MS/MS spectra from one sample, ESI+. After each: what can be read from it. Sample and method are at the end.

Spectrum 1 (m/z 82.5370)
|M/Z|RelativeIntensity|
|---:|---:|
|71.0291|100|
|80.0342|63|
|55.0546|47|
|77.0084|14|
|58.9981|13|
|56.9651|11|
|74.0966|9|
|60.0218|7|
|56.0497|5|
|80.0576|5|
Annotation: Unknown. Eluted at 12.7 min.

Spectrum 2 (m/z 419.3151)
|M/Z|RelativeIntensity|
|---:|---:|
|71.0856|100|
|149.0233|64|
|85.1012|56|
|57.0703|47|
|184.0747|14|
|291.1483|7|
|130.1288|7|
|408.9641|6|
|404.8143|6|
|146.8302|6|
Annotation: Likely formula C26H42O4 ([M+H]+, ion C26H43O4+). Class: Benzene and substituted derivatives. Eluted at 12.7 min.
Annotated peaks: 149.0233 C8H5O3+; 85.1012 C6H13+; 71.0856 C5H11+; 57.0703 C4H9+
Possible structures for C26H42O4 [M+H]+ (probability): Diisononyl phthalate, CC(C)CCCCCCOC(=O)c1ccccc1C(=O)OCCCCCCC(C)C, p=0.30; Bis(3,5,5-trimethylhexyl) phthalate, CC(CCOC(=O)c1ccccc1C(=O)OCCC(C)CC(C)(C)C)CC(C)(C)C, p=0.05; bis(2,4-dimethylheptyl) benzene-1,2-dicarboxylate, CCCC(C)CC(C)COC(=O)c1ccccc1C(=O)OCC(C)CC(C)CCC, p=0.03; none of these, p=0.62

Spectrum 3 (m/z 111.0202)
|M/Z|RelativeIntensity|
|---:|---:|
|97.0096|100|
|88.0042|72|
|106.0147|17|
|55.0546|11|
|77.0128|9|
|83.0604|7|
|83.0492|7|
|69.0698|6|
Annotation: Unknown. Eluted at 12.7 min.

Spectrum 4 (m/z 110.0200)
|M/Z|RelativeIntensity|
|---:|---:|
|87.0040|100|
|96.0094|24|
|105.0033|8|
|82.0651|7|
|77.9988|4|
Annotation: Likely magnesium adduct ion: MgC2H4N3O+. Eluted at 12.7 min.

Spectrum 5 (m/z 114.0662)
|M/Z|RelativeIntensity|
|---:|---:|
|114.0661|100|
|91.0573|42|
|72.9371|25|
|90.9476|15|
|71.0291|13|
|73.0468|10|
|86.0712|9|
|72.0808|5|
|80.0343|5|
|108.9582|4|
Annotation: Tentative composition C4H8N3O+. This spectrum alone may not be enough to confirm it. Some main peaks are unassigned, so the spectrum may be mixed. Eluted at 12.8 min.

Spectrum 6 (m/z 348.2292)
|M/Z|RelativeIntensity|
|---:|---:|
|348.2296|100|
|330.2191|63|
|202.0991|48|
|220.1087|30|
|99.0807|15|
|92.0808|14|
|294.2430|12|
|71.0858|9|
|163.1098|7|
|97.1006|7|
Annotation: Tentative composition C17H35NO4P+. Eluted at 12.8 min.
Annotated peaks: 348.2296 precursor; 330.2191 C17H33NO3P+ (H2O lost); 99.0807 C6H11O+; 97.1006 C7H13+; 71.0858 C5H11+

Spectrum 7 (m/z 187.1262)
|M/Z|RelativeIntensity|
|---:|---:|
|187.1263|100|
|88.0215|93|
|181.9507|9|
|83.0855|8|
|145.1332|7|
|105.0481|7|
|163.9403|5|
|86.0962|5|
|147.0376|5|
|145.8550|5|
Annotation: Likely 3-cyclohexyl-1,1-dimethylthiourea, CN(C)C(=S)NC1CCCCC1 (C9H18N2S, [M+H]+). Eluted at 12.8 min.
Annotated peaks: 187.1263 precursor; 105.0481 C3H9N2S+ (C6H10 lost); 88.0215 C3H6NS+ (C6H13N lost); 86.0962 C5H12N+; 83.0855 C6H11+
Possible structures for C9H18N2S [M+H]+ (probability): 3-cyclohexyl-1,1-dimethylthiourea, CN(C)C(=S)NC1CCCCC1, p=0.73; none of these, p=0.27

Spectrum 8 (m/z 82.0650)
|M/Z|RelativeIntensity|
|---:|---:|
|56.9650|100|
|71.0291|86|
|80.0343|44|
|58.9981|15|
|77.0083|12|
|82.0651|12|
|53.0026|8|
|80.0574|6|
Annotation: Composition C5H8N+; not identified further. Another ion of the same compound would help confirm this. Some main peaks are unassigned, so the spectrum may be mixed. Eluted at 12.8 min.

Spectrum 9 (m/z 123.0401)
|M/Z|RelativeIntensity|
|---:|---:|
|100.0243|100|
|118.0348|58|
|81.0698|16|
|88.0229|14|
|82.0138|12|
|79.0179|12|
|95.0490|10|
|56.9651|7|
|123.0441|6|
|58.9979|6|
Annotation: Likely magnesium adduct ion: MgC4H7N2O+. Eluted at 12.8 min.

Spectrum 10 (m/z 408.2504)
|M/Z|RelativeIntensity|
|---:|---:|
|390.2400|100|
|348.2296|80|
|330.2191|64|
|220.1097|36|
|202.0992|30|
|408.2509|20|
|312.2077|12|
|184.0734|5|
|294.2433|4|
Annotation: Tentative formulas, best first: C19H39NO6P+ (98% of fragment height); C24H35NNaO3+ (97% of fragment height). Top candidate: [M+H]+ of C19H38NO6P. Under C19H39NO6P+: assigned ions: 390.2400 C19H37NO5P+, 348.2296 C17H35NO4P+, 330.2191 C17H33NO3P+, 294.2433 C18H32NO2+, 220.1097 C9H19NO3P+, 184.0734 C5H15NO4P+. Losses from the precursor: H2O to 390.2400, C2H4O2 to 348.2296. Eluted at 12.8 min.

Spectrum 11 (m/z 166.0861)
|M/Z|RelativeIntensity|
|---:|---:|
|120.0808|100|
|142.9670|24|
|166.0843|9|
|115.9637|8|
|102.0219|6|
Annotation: Composition C9H12NO2+; not identified further. A better scan would help confirm this. Eluted at 12.8 min.
Annotated peaks: 166.0843 precursor; 120.0808 C8H10N+ (CH2O2 lost)

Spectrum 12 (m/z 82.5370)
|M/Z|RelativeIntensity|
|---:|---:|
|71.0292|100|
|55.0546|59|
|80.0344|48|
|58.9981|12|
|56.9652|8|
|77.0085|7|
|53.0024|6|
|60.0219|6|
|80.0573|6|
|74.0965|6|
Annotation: Not annotated. Eluted at 12.9 min.

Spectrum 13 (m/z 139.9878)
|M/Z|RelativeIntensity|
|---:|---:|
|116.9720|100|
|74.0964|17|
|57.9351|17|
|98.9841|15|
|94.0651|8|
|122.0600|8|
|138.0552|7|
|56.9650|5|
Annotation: Likely inorganic or metal-containing ion. Eluted at 12.9 min.

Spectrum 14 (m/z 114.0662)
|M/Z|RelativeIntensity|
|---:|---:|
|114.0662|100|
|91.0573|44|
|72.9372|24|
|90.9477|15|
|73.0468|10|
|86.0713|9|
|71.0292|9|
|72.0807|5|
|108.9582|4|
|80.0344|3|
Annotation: Tentative composition C4H8N3O+. This spectrum alone may not be enough to confirm it. Eluted at 12.9 min.

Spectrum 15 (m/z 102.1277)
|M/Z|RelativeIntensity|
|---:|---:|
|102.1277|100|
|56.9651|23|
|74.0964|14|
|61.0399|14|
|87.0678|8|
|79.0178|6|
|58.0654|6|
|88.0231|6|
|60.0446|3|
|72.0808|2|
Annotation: Tentative composition C6H16N+. Eluted at 12.9 min.

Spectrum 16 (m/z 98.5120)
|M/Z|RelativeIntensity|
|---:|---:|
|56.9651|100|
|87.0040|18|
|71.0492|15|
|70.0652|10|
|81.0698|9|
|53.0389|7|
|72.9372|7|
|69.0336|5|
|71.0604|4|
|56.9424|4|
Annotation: Unknown. Eluted at 12.9 min.

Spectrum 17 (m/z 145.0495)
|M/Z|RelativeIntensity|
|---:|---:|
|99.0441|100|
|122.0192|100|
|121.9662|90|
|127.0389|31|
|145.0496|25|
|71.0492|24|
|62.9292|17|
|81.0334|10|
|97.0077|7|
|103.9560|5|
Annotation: Composition C6H9O4+; not identified further. Some main peaks are unassigned, so the spectrum may be mixed. Eluted at 12.9 min.

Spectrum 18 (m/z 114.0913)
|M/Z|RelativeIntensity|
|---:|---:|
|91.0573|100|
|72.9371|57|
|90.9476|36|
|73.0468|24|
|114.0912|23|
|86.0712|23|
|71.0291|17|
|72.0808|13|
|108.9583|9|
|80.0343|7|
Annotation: Composition C6H12NO+; not identified further. Another ion of the same compound would help confirm this. Eluted at 12.9 min.

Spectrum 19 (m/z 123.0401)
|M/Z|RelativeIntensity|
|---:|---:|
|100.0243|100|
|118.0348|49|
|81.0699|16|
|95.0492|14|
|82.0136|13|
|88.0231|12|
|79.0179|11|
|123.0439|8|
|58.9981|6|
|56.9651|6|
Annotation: Likely magnesium adduct ion: MgC4H7N2O+. Eluted at 13.0 min.

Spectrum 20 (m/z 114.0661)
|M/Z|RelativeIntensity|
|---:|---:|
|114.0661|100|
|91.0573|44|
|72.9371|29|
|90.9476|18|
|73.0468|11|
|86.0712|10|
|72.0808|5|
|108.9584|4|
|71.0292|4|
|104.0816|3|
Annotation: Tentative composition C4H8N3O+. This spectrum alone may not be enough to confirm it. Eluted at 13.0 min.

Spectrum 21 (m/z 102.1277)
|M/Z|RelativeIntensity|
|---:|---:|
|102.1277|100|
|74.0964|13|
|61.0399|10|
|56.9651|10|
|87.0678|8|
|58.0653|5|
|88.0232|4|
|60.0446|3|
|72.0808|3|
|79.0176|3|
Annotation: Likely Triethylamine, CCN(CC)CC (C6H15N, [M+H]+). Eluted at 13.0 min.

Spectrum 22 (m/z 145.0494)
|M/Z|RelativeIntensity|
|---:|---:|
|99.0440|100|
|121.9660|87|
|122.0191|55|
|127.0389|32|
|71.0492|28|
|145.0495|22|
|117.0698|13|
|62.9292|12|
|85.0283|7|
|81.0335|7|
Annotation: Composition C6H9O4+; not identified further. May be an in-source fragment. Eluted at 13.0 min.

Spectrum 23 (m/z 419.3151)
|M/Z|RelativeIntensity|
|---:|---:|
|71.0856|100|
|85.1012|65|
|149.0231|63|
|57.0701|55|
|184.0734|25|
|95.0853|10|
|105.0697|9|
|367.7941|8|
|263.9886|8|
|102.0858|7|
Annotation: Likely formula C26H42O4 ([M+H]+, ion C26H43O4+). Eluted at 13.1 min.
Annotated peaks: 184.0734 C9H12O4+•; 149.0231 C8H5O3+; 105.0697 C8H9+; 95.0853 C7H11+; 85.1012 C6H13+; 71.0856 C5H11+; 57.0701 C4H9+
Possible structures for C26H42O4 [M+H]+ (probability): Diisononyl phthalate, CC(C)CCCCCCOC(=O)c1ccccc1C(=O)OCCCCCCC(C)C, p=0.30; Bis(3,5,5-trimethylhexyl) phthalate, CC(CCOC(=O)c1ccccc1C(=O)OCCC(C)CC(C)(C)C)CC(C)(C)C, p=0.05; bis(2,4-dimethylheptyl) benzene-1,2-dicarboxylate, CCCC(C)CC(C)COC(=O)c1ccccc1C(=O)OCC(C)CC(C)CCC, p=0.03; none of these, p=0.62

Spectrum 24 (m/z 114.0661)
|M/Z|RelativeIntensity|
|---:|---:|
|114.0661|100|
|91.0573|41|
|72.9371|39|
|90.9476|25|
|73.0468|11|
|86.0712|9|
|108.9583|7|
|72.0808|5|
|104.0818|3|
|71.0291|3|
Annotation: Tentative composition C4H8N3O+. This spectrum alone may not be enough to confirm it. Some main peaks are unassigned, so the spectrum may be mixed. Eluted at 13.2 min.

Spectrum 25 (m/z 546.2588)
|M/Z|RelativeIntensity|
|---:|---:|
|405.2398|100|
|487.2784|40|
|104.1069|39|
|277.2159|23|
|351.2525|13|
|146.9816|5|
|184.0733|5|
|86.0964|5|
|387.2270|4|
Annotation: Losses from the precursor: C2H8NO4P to 405.2398. Small ions: 104.1069 C5H14NO+, 86.0964 C5H12N+. Commonly read as 104.1069 (choline), though other structures fit. Eluted at 13.2 min.

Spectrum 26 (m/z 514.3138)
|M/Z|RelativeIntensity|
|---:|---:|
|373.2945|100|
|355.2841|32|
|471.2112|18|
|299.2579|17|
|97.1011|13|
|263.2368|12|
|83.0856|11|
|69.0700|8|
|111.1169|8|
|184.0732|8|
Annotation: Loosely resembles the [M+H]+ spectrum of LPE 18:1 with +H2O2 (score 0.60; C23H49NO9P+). Tentative formulas, best first: C23H49NO9P+ (91% of fragment height). Losses from the precursor: C2H8NO4P to 373.2945. Small ions: 111.1169 C8H15+, 97.1011 C7H13+, 83.0856 C6H11+, 69.0700 C5H9+. Eluted at 13.2 min.

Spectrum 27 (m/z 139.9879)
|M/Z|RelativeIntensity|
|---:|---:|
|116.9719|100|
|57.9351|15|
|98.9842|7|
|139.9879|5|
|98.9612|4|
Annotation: Likely inorganic or metal-containing ion. Eluted at 13.3 min.

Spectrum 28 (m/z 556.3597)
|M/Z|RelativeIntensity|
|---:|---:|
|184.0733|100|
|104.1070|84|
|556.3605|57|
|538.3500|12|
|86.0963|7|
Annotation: A weak lead: LPC 18:0;O2, C26H54NO9P, [M+H]+. Eluted at 13.3 min.
Annotated peaks: 556.3605 precursor; 538.3500 C26H53NO8P+ (H2O lost); 184.0733 C5H15NO4P+; 104.1070 C5H14NO+; 86.0963 C5H12N+

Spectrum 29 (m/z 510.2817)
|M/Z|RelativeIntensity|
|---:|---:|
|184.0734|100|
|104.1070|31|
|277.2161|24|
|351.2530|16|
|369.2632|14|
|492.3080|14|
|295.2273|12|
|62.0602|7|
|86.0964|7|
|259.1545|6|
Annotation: Tentative formulas, best first: C23H45NO9P+ (91% of fragment height); C28H41NNaO6+ (94% of fragment height). Losses from the precursor: C2H8NO4P to 369.2632. Small ions: 104.1070 C5H14NO+, 86.0964 C5H12N+, 62.0602 C2H8NO+. Commonly read as 104.1070 (choline), though other structures fit. Eluted at 13.3 min.

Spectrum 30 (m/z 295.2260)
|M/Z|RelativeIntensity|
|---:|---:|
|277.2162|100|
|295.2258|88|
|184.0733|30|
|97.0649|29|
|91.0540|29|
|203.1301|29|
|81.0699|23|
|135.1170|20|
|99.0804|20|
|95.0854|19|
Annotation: Losses from the precursor: H2O to 277.2162. Small ions: 135.1170 C10H15+, 99.0804 C6H11O+, 97.0649 C6H9O+, 95.0854 C7H11+, 91.0540 C7H7+, 81.0699 C6H9+. Commonly read as 91.0540 (benzyl or tropylium), though other structures fit. Eluted at 13.4 min.

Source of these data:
Species: Homo sapiens
Preparation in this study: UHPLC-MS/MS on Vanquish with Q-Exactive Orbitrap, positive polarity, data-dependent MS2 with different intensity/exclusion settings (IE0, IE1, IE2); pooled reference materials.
This injection: material: vaginal fluid; method: LC-MS/MS positive, data-dependent MS2 setting IE0
Dataset: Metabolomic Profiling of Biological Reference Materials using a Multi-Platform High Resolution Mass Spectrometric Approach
